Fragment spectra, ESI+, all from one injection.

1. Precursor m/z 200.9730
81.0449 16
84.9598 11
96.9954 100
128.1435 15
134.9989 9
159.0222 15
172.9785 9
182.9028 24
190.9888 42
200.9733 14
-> Likely calcium adduct ion: CaC8H3NO3+. A better scan would help confirm this. Estimated probability 0.91. It comes off at 0.6 min.

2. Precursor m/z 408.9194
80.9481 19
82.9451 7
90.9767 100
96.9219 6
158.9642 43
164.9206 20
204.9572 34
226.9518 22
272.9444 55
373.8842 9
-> Reads as inorganic or metal-containing ion. Estimated probability 0.80. It comes off at 0.6 min.

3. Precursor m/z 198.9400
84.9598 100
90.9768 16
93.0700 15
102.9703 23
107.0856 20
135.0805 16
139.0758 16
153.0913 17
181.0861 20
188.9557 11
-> Likely calcium adduct ion: CaCH3O9+. Estimated probability 0.65. It comes off at 0.6 min.

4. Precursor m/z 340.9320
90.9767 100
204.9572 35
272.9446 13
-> Reads as inorganic or metal-containing ion. Estimated probability 0.80. It comes off at 0.6 min.

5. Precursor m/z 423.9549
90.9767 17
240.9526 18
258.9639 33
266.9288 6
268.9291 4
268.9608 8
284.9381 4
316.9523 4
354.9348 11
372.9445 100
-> Reads as inorganic or metal-containing ion. Estimated probability 0.80. It comes off at 0.6 min.

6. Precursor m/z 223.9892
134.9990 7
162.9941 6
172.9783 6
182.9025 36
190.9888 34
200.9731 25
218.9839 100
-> Reads as inorganic or metal-containing ion. Estimated probability 0.80. It comes off at 0.6 min.

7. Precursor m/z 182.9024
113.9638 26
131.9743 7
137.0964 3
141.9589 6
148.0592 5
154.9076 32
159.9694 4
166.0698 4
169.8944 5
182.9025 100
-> Reads as inorganic or metal-containing ion. Estimated probability 0.80. It comes off at 0.6 min.

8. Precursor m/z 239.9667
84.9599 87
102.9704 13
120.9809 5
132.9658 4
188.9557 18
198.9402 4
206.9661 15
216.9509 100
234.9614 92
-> Reads as inorganic or metal-containing ion. Estimated probability 0.80. It comes off at 0.6 min.

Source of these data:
Source given for the study: environmental samples
MS platform: Q Exactive
Preparation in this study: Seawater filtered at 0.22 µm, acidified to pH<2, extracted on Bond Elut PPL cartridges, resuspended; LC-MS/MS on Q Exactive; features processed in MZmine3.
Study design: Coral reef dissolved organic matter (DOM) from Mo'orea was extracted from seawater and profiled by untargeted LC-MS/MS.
Method: Q Exactive LC-MS/MS, PPL extract
Material: seawater DOM (PPL extract)
Setting: coral reef, Mo'orea
Study: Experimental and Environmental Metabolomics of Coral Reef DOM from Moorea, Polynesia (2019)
